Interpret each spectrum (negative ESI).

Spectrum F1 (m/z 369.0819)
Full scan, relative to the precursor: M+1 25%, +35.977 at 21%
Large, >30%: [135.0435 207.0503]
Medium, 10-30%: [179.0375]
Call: Likely formula C16H18O10 ([M-H]-, ion C16H17O10-). A better scan would help confirm this. tR 63 s. Collision energy 30.
Peaks: 207.0503 = C7H11O7-
Possible structures for C16H18O10 [M-H]- (probability): O=C(C=Cc1ccc(O)c(O)c1)OC1CC(O)(C(=O)O)C(O)C(O)C1O: 20% | O=C(C=Cc1ccc(O)c(O)c1)OC1C(O)C(O)CC(O)(C(=O)O)C1O (in silico): 6% | something else: 74%

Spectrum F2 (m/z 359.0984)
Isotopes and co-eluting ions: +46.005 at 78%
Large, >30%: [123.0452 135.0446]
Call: Likely formula C15H20O10 ([M-H]-, ion C15H19O10-). A better scan would help confirm this. tR 64 s. Collision energy 30.
Peaks: 135.0446 = C8H7O2- | 123.0452 = C7H7O2-

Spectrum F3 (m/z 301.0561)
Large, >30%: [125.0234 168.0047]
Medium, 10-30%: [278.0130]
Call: Tentative composition C12H13O9-. A better scan would help confirm this. Much of the strong signal is not assigned to this ion. tR 65 s. Collision energy 30.

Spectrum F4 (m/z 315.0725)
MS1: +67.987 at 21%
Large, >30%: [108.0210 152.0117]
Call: Likely gentisic acid 5-O-beta-glucoside, O=C(O)c1cc(OC2OC(CO)C(O)C(O)C2O)ccc1O or a close isomer (C13H16O9, [M-H]-). tR 66 s. Collision energy 30.
Peaks: 152.0117 = C7H4O4-• | 108.0210 = C6H4O2-•
Possible structures for C13H16O9 [M-H]- (probability): gentisic acid 5-O-beta-glucoside, O=C(O)c1cc(OC2OC(CO)C(O)C(O)C2O)ccc1O: 18% | 2,5-dihydroxybenzoic acid 2-O-glucoside, O=C(O)c1cc(O)ccc1OC1OC(CO)C(O)C(O)C1O: 4% | something else: 78%

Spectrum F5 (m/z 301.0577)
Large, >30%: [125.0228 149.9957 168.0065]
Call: Likely formula C12H14O9 ([M-H]-, ion C12H13O9-). tR 68 s. Collision energy 30.
Peaks: 168.0065 = C7H4O5-•

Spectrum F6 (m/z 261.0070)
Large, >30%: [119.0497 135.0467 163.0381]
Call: Tentative composition C9H9O7S-. A better scan would help confirm this. tR 71 s. Collision energy 30.
Peaks: 119.0497 = C8H7O-
Possible structures for C9H10O7S [M-H]- (probability): Dihydro caffeic acid 3-O-sulfate, O=C(O)CCc1ccc(O)c(OS(=O)(=O)O)c1: 9% | Tichocarpol A, O=C(O)C(Cc1ccc(O)cc1)OS(=O)(=O)O: 3% | something else: 88%

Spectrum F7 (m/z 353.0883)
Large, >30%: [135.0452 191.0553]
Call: Likely Chlorogenic Acid, O=C(C=Cc1ccc(O)c(O)c1)OC1CC(O)(C(=O)O)CC(O)C1O (C16H18O9, [M-H]-). Class: Cinnamic acids and derivatives. tR 72 s. Collision energy 30.
Peaks: 191.0553 = C7H11O6- quinate | 135.0452 = C8H7O2- from *C=Cc1ccc(O)c(O)c1
Possible structures for C16H18O9 [M-H]- (probability): Chlorogenic Acid, O=C(C=Cc1ccc(O)c(O)c1)OC1CC(O)(C(=O)O)CC(O)C1O: 84% | Cryptochlorogenic acid, O=C(C=Cc1ccc(O)c(O)c1)OC1C(O)CC(O)(C(=O)O)CC1O: 4% | something else: 12%

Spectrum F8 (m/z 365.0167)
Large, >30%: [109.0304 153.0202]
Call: Tentative composition C12H13O11S-. A better scan would help confirm this. tR 74 s. Collision energy 30.

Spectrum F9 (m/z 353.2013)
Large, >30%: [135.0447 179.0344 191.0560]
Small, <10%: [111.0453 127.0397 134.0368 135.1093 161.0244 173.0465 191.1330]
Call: Tentative formulas, best first: C16H33O6S- (85% of fragment height). The spectrum may be mixed. tR 75 s. Collision energy 30.

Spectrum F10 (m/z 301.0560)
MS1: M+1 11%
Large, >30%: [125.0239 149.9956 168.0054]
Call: Likely formula C12H14O9 ([M-H]-, ion C12H13O9-). tR 75 s. Collision energy 30.
Peaks: 168.0054 = C7H4O5-• | 125.0239 = C6H5O3-

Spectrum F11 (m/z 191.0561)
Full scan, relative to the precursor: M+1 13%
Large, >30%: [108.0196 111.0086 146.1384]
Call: Ion formula C7H11O6-; adduct and structure open. May be an in-source fragment. tR 80 s. Collision energy 30.
Peaks: 111.0086 = C5H3O3-

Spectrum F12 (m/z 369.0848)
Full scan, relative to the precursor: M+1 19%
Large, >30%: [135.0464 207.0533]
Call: Ion formula C16H17O10-; adduct and structure open. A better scan would help confirm this. Much of the strong signal is not assigned to this ion. tR 81 s. Collision energy 30.

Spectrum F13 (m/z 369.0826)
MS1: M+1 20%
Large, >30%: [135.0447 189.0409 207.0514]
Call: Likely formula C16H18O10 ([M-H]-, ion C16H17O10-). A better scan would help confirm this. tR 84 s. Collision energy 30.
Peaks: 207.0514 = C7H11O7- | 189.0409 = C7H9O6- | 135.0447 = C8H7O2-
Possible structures for C16H18O10 [M-H]- (probability): O=C(C=Cc1ccc(O)c(O)c1)OC1CC(O)(C(=O)O)C(O)C(O)C1O: 20% | O=C(C=Cc1ccc(O)c(O)c1)OC1C(O)C(O)CC(O)(C(=O)O)C1O (in silico): 6% | something else: 74%

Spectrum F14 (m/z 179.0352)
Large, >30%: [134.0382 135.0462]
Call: Ion formula C9H7O4-; adduct and structure open. May be an in-source fragment. The spectrum may be mixed. tR 86 s. Collision energy 30.

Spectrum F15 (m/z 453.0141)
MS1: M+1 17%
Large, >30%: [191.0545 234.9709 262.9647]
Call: Likely inorganic or metal-containing ion. A better scan would help confirm this. tR 91 s. Collision energy 30.

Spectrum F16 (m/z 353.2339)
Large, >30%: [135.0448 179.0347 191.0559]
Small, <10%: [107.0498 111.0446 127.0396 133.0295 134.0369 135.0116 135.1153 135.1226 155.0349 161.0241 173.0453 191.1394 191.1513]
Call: Ion formula C20H33O5-; adduct and structure open. The spectrum may be mixed. tR 92 s. Collision energy 30.
Peaks: 179.0347 = C9H7O4- | 135.0448 = C8H7O2-
Possible structures for C20H34O5 [M-H]- (probability): CC1CCC2(CO)C(C(=O)O)=CCCC2C1(C)CCC(CO)CCO: 27% | something else: 73%

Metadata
Organism or sample type: Ipomoea batatas
Acquired on: Shimadzu LCMS-9030
Preparation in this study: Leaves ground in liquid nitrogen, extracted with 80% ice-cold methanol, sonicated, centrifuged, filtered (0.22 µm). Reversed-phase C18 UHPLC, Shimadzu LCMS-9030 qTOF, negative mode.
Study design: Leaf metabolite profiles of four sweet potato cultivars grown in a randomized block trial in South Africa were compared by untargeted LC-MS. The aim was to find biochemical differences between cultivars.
Strain: Jane
Material: leaves
Extract: 80% methanol
Method: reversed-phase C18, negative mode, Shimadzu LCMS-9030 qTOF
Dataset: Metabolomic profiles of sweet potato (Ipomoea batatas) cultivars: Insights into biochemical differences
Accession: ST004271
